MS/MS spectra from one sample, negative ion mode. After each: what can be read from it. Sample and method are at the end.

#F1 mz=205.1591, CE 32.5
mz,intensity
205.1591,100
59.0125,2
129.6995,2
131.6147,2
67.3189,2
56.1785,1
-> Ion formula C14H21O-; adduct and structure open. Possibly formed in the source. RT = 2.1 min

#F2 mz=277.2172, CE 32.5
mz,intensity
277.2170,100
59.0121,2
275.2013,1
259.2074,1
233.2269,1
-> Ion formula probably C18H29O2-. A better scan would help confirm this. RT = 2.1 min

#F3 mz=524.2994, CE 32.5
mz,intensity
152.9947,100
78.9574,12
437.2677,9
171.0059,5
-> Likely the lipid LPS 18:0 (C24H48NO9P, [M-H]-). (p = 0.86). RT = 2.1 min.
Peaks: 152.9947 C3H6O5P- | 171.0059 C3H8O6P-

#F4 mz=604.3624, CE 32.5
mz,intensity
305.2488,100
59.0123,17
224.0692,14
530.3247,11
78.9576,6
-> Likely formula C28H52NO7P ([M+CH3COO]-, ion C30H55NO9P-). (p = 0.84). RT = 2.1 min.
Peaks: 224.0692 C7H15NO5P- | 305.2488 C20H33O2- | 530.3247 C27H49NO7P- loss of C3H6O2

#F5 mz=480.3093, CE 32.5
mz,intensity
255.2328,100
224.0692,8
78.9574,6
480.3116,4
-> Likely formula C23H48NO7P ([M-H]-, ion C23H47NO7P-). Class: Glycerophospholipids. (p = 0.99). RT = 2.1 min.
Candidates for C23H48NO7P [M-H]-, with the chance of each: 30% CCCCCCCCCCCCCCCC(=O)OCC(O)COP(=O)(O)OCCN(C)C | 70% other
Peaks: 224.0692 C7H15NO5P- | 255.2328 C16H31O2- | 480.3116 C23H47NO7P- (precursor)

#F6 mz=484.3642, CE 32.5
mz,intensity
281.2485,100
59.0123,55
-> Ion formula probably C27H50NO6-. (p = 0.83). RT = 2.1 min.
Peaks: 281.2485 C18H33O2-

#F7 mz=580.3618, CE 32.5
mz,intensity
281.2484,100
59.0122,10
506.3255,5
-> A weak lead: LPC 18:1, C26H52NO7P, [M+CH3COO]-. (p = 0.51). RT = 2.2 min.
Peaks: 281.2484 C18H33O2-

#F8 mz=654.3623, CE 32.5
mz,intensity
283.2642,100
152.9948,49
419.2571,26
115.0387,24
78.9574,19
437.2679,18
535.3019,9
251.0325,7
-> A weak lead: PS 23:0, C29H56NO10P, [M+HCOO]-. (p = 0.65). RT = 2.2 min.
Peaks: 152.9948 C3H6O5P- | 251.0325 C8H12O7P- | 283.2642 C18H35O2- | 535.3019 C26H48O9P-

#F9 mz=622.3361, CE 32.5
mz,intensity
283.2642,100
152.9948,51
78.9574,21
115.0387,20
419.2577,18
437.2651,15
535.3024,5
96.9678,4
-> A weak lead: PS 23:1;O, C29H54NO11P, [M-H]-. (p = 0.93). RT = 2.2 min.
Peaks: 152.9948 C3H6O5P- | 283.2642 C18H35O2- | 437.2651 C21H42O7P- | 535.3024 C26H48O9P- loss of C3H5NO2

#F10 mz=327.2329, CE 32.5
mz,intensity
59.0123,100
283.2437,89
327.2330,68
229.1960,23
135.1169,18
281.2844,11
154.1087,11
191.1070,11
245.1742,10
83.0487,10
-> Ion formula C22H31O2-; adduct and structure open. A better scan would help confirm this. RT = 2.2 min

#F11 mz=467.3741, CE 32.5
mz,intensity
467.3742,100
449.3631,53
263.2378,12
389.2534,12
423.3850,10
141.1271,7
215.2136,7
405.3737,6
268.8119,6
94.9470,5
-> Ion formula probably C28H51O5-. This spectrum alone may not be enough to confirm it. (p = 0.81). RT = 2.2 min.
Peaks: 263.2378 C18H31O- | 405.3737 C27H49O2- loss of CH2O3 | 449.3631 C28H49O4- loss of H2O | 467.3742 C28H51O5- (precursor)

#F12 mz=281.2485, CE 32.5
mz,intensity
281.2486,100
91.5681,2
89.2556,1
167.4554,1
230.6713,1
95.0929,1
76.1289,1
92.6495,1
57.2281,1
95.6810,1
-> Ion formula probably C18H33O2-. Possibly formed in the source. RT = 2.2 min

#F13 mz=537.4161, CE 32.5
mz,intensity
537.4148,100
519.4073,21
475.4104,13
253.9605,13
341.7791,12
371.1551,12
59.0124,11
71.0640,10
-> Ion formula probably C32H57O6-. A better scan would help confirm this. RT = 2.2 min

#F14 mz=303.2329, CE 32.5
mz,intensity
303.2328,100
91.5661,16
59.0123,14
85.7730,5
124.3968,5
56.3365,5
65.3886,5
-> Ion formula C20H31O2-; adduct and structure open. A better scan would help confirm this. RT = 2.2 min

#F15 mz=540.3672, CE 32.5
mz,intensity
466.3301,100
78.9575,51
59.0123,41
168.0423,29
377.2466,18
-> A weak lead: PC O-16:0, C24H52NO6P, [M+CH3COO]-. (p = 0.61). RT = 2.2 min.
Peaks: 168.0423 C4H11NO4P- | 466.3301 C23H49NO6P- loss of C3H6O2

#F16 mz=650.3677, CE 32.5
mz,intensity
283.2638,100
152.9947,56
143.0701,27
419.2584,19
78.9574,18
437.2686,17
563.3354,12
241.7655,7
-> A weak lead: PS 25:1;O, C31H58NO11P, [M-H]-. (p = 0.60). RT = 2.2 min.
Peaks: 143.0701 C7H11O3- | 152.9947 C3H6O5P- | 283.2638 C18H35O2- | 437.2686 C28H37O4- | 563.3354 C28H52O9P- loss of C3H5NO2

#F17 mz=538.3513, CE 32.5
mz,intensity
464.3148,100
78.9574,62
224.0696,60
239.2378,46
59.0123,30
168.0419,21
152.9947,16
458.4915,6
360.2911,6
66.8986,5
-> A weak lead: LPC O-16:1, C24H50NO6P, [M+CH3COO]-. (p = 0.58). RT = 2.2 min.
Peaks: 152.9947 C3H6O5P- | 168.0419 C4H11NO4P- | 224.0696 C7H15NO5P- | 239.2378 C16H31O- | 464.3148 C23H47NO6P- loss of C3H6O2

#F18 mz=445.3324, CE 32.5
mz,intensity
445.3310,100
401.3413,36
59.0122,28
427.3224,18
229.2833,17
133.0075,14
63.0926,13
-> Ion formula C28H45O4-; adduct and structure open. RT = 2.3 min

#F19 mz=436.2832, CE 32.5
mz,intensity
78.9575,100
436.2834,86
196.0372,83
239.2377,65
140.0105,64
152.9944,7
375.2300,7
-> Ion formula C21H43NO6P-; adduct and structure open. (p = 1.00). RT = 2.3 min.
Peaks: 140.0105 C2H7NO4P- | 196.0372 C5H11NO5P- | 239.2377 C16H31O- | 375.2300 C19H36O5P- loss of C2H7NO | 436.2834 C21H43NO6P- (precursor)

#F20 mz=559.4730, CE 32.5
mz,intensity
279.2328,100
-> Ion formula probably C36H63O4-. (p = 0.87). RT = 2.3 min.
Peaks: 279.2328 C18H31O2-

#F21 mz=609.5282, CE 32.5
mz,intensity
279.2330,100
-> Candidate ion formulas, none certain: C38H73O3S- (score 0.46, explains 54%). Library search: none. RT = 2.3 min

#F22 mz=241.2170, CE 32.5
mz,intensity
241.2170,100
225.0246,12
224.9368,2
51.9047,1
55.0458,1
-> Ion formula probably C15H29O2-. RT = 2.3 min

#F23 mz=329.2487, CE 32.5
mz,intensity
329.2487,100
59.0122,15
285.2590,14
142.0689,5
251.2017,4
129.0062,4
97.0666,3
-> Ion formula C22H33O2-; adduct and structure open. A better scan would help confirm this. RT = 2.3 min

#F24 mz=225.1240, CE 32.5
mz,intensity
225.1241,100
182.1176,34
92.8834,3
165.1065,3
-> Ion formula probably C11H17N2O3-. (p = 0.51). RT = 2.3 min.
Candidates for C11H18N2O3 [M-H]-, with the chance of each: 11% pentobarbital, CCCC(C)C1(CC)C(=O)NC(=O)NC1=O | 89% other
Peaks: 182.1176 C10H16NO2- loss of HNCO | 225.1241 C11H17N2O3- (precursor)

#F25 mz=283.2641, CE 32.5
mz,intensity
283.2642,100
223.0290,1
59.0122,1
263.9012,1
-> Likely formula C18H36O2 ([M-H]-, ion C18H35O2-). RT = 2.3 min

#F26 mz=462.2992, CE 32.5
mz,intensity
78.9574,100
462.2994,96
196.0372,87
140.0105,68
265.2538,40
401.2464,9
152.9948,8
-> Ion formula C23H45NO6P-; adduct and structure open. Class: Glycerophospholipids. (p = 1.00). RT = 2.3 min.
Peaks: 140.0105 C2H7NO4P- | 152.9948 C3H6O5P- | 196.0372 C5H11NO5P- | 265.2538 C18H33O- | 401.2464 C21H38O5P- loss of C2H7NO | 462.2994 C23H45NO6P- (precursor)

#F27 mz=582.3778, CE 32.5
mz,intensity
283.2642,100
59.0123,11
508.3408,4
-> A weak lead: LPC 18:0, C26H54NO7P, [M+CH3COO]-. (p = 0.65). RT = 2.3 min.
Peaks: 283.2642 C18H35O2- | 508.3408 C25H51NO7P- loss of C3H6O2

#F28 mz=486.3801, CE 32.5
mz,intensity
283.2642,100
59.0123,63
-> Ion formula probably C27H52NO6-. (p = 0.85). RT = 2.4 min.
Peaks: 283.2642 C18H35O2-

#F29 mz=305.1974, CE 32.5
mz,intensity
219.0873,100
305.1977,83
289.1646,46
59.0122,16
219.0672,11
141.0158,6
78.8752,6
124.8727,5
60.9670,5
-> Candidate ion formulas, none certain: C15H29O6- (score 0.77, explains 50%). If right, neutral C15H30O6, [M-H]-. Assuming C15H29O6-: peaks explained: 289.1646 C14H25O6-, 219.0873 C9H15O6-. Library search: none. RT = 2.4 min

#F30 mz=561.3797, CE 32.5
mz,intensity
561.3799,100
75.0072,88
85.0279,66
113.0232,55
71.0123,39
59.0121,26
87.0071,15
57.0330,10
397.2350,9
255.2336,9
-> Likely formula C33H54O7 ([M-H]-, ion C33H53O7-). Some main peaks are unassigned, so the spectrum may be mixed. RT = 2.4 min

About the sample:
Species: Homo sapiens
MS platform: Thermo Q Exactive Orbitrap
Run details: material: whole blood; method: reversed-phase C18, negative mode; extract: methanol; clinical group: healthy control; disease state: Healthy control; chromatography: Reversed phase; Phenomenex Kinetex C18 (30 x 2.1mm,1.7um)
Project: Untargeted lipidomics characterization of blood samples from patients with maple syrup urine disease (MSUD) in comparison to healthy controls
